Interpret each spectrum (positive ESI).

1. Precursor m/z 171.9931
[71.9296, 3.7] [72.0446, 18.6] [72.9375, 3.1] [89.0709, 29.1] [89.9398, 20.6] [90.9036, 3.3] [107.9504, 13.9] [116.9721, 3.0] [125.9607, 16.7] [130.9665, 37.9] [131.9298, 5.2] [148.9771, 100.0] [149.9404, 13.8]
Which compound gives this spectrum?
Reads as inorganic or metal-containing ion. Confidence 0.80. RT = 1.3 min

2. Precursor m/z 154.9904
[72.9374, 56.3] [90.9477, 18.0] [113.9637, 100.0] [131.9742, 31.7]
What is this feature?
Reads as inorganic or metal-containing ion. Confidence 0.80. RT = 2.2 min

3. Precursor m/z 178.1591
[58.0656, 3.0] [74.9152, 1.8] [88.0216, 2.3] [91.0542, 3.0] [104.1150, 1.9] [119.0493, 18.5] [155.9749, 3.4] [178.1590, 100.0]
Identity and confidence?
Tentative composition C12H20N+. RT = 2.1 min

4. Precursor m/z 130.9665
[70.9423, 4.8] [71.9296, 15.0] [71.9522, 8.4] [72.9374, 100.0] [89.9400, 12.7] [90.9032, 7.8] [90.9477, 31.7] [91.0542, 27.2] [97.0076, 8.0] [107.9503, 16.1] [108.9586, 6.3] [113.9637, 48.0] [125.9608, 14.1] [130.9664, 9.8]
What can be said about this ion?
Reads as inorganic or metal-containing ion. Confidence 0.80. RT = 2.0 min

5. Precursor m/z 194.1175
[58.0655, 16.0](C3H8N+) [107.0494, 2.8](C7H7O+ (C4H9NO lost)) [135.0439, 60.6](C8H7O2+ (C3H9N lost)) [136.0475, 2.4] [194.1174, 100.0](C11H16NO2+ (precursor))
What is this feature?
Tentatively (4-carboxyphenyl)methyl-trimethylazanium, C[N+](C)(C)Cc1ccc(C(=O)O)cc1 (C11H16NO2, [M]+). Confidence 0.58. RT = 1.6 min.
Candidates for C11H16NO2 [M]+, with the chance of each: 0.58 (4-carboxyphenyl)methyl-trimethylazanium, C[N+](C)(C)Cc1ccc(C(=O)O)cc1 | 0.06 (3-carboxyphenyl)methyl-trimethylazanium, C[N+](C)(C)Cc1cccc(C(=O)O)c1 | 0.36 something else

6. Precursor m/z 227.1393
[58.9299, 5.4] [80.1093, 5.6] [86.0965, 28.4](C5H12N+) [90.9768, 10.4] [97.0280, 9.3](C5H5O2+) [114.0549, 6.2](C5H8NO2+) [126.0551, 5.8](C6H8NO2+) [129.8536, 5.6] [141.9284, 6.8] [156.1385, 6.7](C9H18NO+ (C2HNO2 lost)) [157.0609, 100.0](C6H9N2O3+ (*C1(CC)C(=O)NC(=O)NC1=O)) [164.1683, 6.4]
Identity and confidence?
[M+H]+ of C11H18N2O3, probably pentobarbital, CCCC(C)C1(CC)C(=O)NC(=O)NC1=O. Confidence 0.75. RT = 2.4 min.
Candidates for C11H18N2O3 [M+H]+, with the chance of each: 0.75 pentobarbital, CCCC(C)C1(CC)C(=O)NC(=O)NC1=O | 0.05 5-ethyl-5-pentan-3-yl-1,3-diazinane-2,4,6-trione, CCC(CC)C1(CC)C(=O)NC(=O)NC1=O | 0.20 something else

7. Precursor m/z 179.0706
[56.9654, 12.4] [58.0657, 3.6] [76.1112, 2.2] [91.0539, 2.1](C7H7+ (C3H4O3 lost)) [97.9915, 3.1] [109.1163, 1.9] [116.0024, 7.9] [119.0495, 13.7](C8H7O+ (C2H4O2 lost)) [123.0440, 31.4](C7H7O2+ (C3H4O lost)) [133.0655, 2.9](C9H9O+ (CH2O2 lost)) [151.0757, 10.4](C9H11O2+ (CO lost)) [155.9753, 7.8] [160.0843, 2.1] [161.0602, 11.4](C10H9O2+ (H2O lost)) [179.0707, 100.0](C10H11O3+ (precursor))
Which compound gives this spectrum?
Likely formula C10H10O3 ([M+H]+, ion C10H11O3+). Confidence 0.76. RT = 2.2 min.
Candidates for C10H10O3 [M+H]+, with the chance of each: 0.09 5,6-dihydroxy-2-methyl-2,3-dihydroinden-1-one, CC1Cc2cc(O)c(O)cc2C1=O | 0.05 Coniferyl aldehyde, COc1cc(C=CC=O)ccc1O | 0.86 something else

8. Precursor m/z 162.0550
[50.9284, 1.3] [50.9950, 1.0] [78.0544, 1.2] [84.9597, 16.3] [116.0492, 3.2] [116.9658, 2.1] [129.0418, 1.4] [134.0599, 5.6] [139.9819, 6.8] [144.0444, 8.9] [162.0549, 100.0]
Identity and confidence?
Tentative composition C9H8NO2+. RT = 1.6 min

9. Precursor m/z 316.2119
[84.0807, 4.5](C5H10N+) [102.0912, 100.0](C5H12NO+) [109.0562, 3.8] [123.1168, 16.5](C9H15+) [125.8488, 3.5] [127.0367, 3.6] [316.2112, 29.0](C16H30NO5+ (precursor))
Which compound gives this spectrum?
Likely formula C16H29NO5 ([M+H]+, ion C16H30NO5+). Confidence 0.89. RT = 2.0 min.
Candidates for C16H29NO5 [M+H]+, with the chance of each: 0.11 COC(=O)CCC(=O)OCCN1C(C)(C)CC(O)CC1(C)C | 0.03 CC1(C)CC(OC(=O)CCCC(=O)O)CC(C)(C)N1CCO (in silico) | 0.03 COC(=O)CCC(=O)OC1CC(C)(C)N(CCO)C(C)(C)C1 (in silico) | 0.83 something else

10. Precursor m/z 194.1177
[58.0656, 16.7](C3H8N+) [107.0488, 2.6] [135.0440, 69.9](C8H7O2+ (C3H9N lost)) [194.1174, 100.0](C11H16NO2+ (precursor))
What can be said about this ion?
Tentatively (4-carboxyphenyl)methyl-trimethylazanium, C[N+](C)(C)Cc1ccc(C(=O)O)cc1 (C11H16NO2, [M]+). Confidence 0.58. RT = 0.9 min.
Candidates for C11H16NO2 [M]+, with the chance of each: 0.58 (4-carboxyphenyl)methyl-trimethylazanium, C[N+](C)(C)Cc1ccc(C(=O)O)cc1 | 0.06 (3-carboxyphenyl)methyl-trimethylazanium, C[N+](C)(C)Cc1cccc(C(=O)O)c1 | 0.36 something else

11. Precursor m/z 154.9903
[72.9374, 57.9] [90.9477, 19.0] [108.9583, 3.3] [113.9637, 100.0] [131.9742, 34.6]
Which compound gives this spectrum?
Reads as inorganic or metal-containing ion. Confidence 0.80. RT = 1.4 min

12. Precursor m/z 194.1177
[58.0656, 19.8](C3H8N+) [71.9520, 4.9] [135.0440, 67.9](C8H7O2+ (C3H9N lost)) [194.1175, 100.0](C11H16NO2+ (precursor))
What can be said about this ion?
Tentatively (4-carboxyphenyl)methyl-trimethylazanium, C[N+](C)(C)Cc1ccc(C(=O)O)cc1 (C11H16NO2, [M]+). Confidence 0.57. RT = 2.1 min.
Candidates for C11H16NO2 [M]+, with the chance of each: 0.57 (4-carboxyphenyl)methyl-trimethylazanium, C[N+](C)(C)Cc1ccc(C(=O)O)cc1 | 0.06 (3-carboxyphenyl)methyl-trimethylazanium, C[N+](C)(C)Cc1cccc(C(=O)O)c1 | 0.37 something else

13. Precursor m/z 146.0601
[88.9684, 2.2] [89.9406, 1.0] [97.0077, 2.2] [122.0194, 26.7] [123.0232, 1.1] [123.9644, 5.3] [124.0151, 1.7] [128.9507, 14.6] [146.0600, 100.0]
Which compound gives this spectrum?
Ion formula C9H8NO+; adduct and structure open. This scan alone may not settle the call. RT = 1.4 min

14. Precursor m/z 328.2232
[66.9096, 3.4] [70.0654, 80.5](C4H8N+) [72.0781, 3.0] [72.0815, 21.1](C4H10N+) [86.0966, 3.9] [93.1022, 3.2] [164.0934, 4.7] [169.1348, 16.9] [197.1293, 6.8](C10H17N2O2+) [215.1397, 4.9](C10H19N2O3+) [229.1545, 100.0](C11H21N2O3+ (C5H9NO lost)) [328.2260, 6.8](C16H30N3O4+ (precursor))
Best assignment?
[M+H]+ of C16H29N3O4; a weak lead is Diprotin B, CC(C)CC(NC(=O)C1CCCN1C(=O)C(N)C(C)C)C(=O)O or something close to it. Confidence 0.52. RT = 2.3 min.
Candidates for C16H29N3O4 [M+H]+, with the chance of each: 0.30 Diprotin B, CC(C)CC(NC(=O)C1CCCN1C(=O)C(N)C(C)C)C(=O)O | 0.11 CCC(C)C(NC(=O)C1CCCN1C(=O)C(N)C(C)C)C(=O)O | 0.59 something else

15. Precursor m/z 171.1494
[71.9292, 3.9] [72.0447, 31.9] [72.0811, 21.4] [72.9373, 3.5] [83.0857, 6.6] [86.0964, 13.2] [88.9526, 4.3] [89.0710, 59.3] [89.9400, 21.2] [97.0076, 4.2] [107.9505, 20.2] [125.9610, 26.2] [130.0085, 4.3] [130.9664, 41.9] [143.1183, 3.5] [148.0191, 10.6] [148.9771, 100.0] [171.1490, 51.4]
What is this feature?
Tentative composition C9H19N2O+. Some main peaks are unassigned, so the spectrum may be mixed. RT = 2.2 min

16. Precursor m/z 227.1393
[69.0338, 3.3] [86.0965, 10.0](C5H12N+) [90.9764, 4.4] [97.0284, 12.3](C5H5O2+) [114.0553, 4.5](C5H8NO2+) [126.0546, 4.6](C6H8NO2+) [129.0657, 10.9](C5H9N2O2+ (C6H10O lost)) [157.0608, 100.0](C6H9N2O3+ (*C1(CC)C(=O)NC(=O)NC1=O)) [227.1390, 4.6](C11H19N2O3+ (precursor))
Which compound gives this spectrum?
[M+H]+ of C11H18N2O3, probably pentobarbital, CCCC(C)C1(CC)C(=O)NC(=O)NC1=O. Confidence 0.76. RT = 1.0 min.
Candidates for C11H18N2O3 [M+H]+, with the chance of each: 0.76 pentobarbital, CCCC(C)C1(CC)C(=O)NC(=O)NC1=O | 0.05 5-ethyl-5-pentan-3-yl-1,3-diazinane-2,4,6-trione, CCC(CC)C1(CC)C(=O)NC(=O)NC1=O | 0.19 something else

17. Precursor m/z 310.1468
[57.0168, 5.3] [100.0214, 15.3](C4H6NS+) [108.1342, 6.7] [146.0271, 84.0](C5H8NO2S+) [160.0003, 6.4] [211.2085, 6.3] [310.1467, 100.0](C16H24NO3S+ (precursor))
Which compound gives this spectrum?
Tentative composition C16H24NO3S+. This scan alone may not settle the call. Confidence 0.80. RT = 1.9 min.
Candidates for C16H23NO3S [M+H]+, with the chance of each: 0.24 CCC(C)(C)c1ccc(OCC2NC(C(=O)O)CS2)cc1 | 0.07 Cc1ccc(C(C)(C)C)c(OCC2NC(C(=O)O)CS2)c1 | 0.69 something else

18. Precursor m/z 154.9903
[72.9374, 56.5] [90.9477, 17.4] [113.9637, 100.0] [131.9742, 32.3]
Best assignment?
Reads as inorganic or metal-containing ion. Confidence 0.80. RT = 1.1 min

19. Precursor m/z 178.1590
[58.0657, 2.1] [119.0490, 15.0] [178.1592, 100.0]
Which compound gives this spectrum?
Tentative composition C12H20N+. RT = 1.4 min

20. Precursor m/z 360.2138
[70.0653, 7.4](C4H8N+) [72.0811, 100.0](C4H10N+) [73.9339, 6.2] [84.0446, 9.5](C4H6NO+) [84.0805, 8.3](C5H10N+) [86.0965, 34.1](C5H12N+) [102.0550, 25.0](C4H8NO2+) [132.1020, 10.7](C6H14NO2+) [159.8246, 5.5] [183.1134, 6.5](C9H15N2O2+) [197.1290, 9.3](C10H17N2O2+) [201.1236, 62.2](C9H17N2O3+) [229.1179, 39.3](C10H17N2O4+) [243.1352, 11.4]
Best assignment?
Likely formula C16H29N3O6 ([M+H]+, ion C16H30N3O6+). Confidence 0.96. RT = 2.4 min.
Candidates for C16H29N3O6 [M+H]+, with the chance of each: 0.07 Val-Glu-Ile, CCC(C)C(NC(=O)C(CCC(=O)O)NC(=O)C(N)C(C)C)C(=O)O | 0.03 Glu-Val-Ile, CCC(C)C(NC(=O)C(NC(=O)C(N)CCC(=O)O)C(C)C)C(=O)O | 0.90 something else

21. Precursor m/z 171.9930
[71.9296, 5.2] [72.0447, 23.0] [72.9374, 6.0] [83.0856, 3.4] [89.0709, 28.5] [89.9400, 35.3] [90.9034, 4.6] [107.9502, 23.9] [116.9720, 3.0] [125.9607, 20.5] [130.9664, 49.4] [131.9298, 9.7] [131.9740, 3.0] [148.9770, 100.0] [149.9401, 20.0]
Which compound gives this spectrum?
Reads as inorganic or metal-containing ion. Confidence 0.80. RT = 1.7 min

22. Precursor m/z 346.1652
[136.0756, 7.7](C8H10NO+) [154.0051, 5.6] [246.1127, 10.7](C14H16NO3+) [285.1360, 25.8](C17H19NO3+•) [346.1653, 100.0](C19H24NO5+ (precursor))
What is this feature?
Likely formula C19H23NO5 ([M+H]+, ion C19H24NO5+). Confidence 0.75. RT = 1.0 min.
Candidates for C19H23NO5 [M+H]+, with the chance of each: 0.13 COc1ccc(CC(=O)c2ccoc2C)c(NC(=O)OC(C)(C)C)c1 | 0.87 something else

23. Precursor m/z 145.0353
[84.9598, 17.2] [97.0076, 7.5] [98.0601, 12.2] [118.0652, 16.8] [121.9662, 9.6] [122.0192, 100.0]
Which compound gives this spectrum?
No annotation. RT = 1.0 min

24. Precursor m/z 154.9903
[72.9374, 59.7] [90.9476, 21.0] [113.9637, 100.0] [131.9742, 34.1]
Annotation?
Reads as inorganic or metal-containing ion. Confidence 0.80. RT = 1.8 min

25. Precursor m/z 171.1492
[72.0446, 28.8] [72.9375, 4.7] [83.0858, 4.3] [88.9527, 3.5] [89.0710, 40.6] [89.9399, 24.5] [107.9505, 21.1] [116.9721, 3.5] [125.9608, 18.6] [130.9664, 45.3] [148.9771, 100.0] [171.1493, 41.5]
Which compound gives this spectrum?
Tentative composition C9H19N2O+. Some main peaks are unassigned, so the spectrum may be mixed. RT = 1.4 min

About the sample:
Sample origin: Rattus
Mass spectrometer: Q Exactive
Preparation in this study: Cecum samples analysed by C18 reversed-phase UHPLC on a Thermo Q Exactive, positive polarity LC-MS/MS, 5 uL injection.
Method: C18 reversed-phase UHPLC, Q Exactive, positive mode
Material: cecum
Study: SEED - Rat Cecum
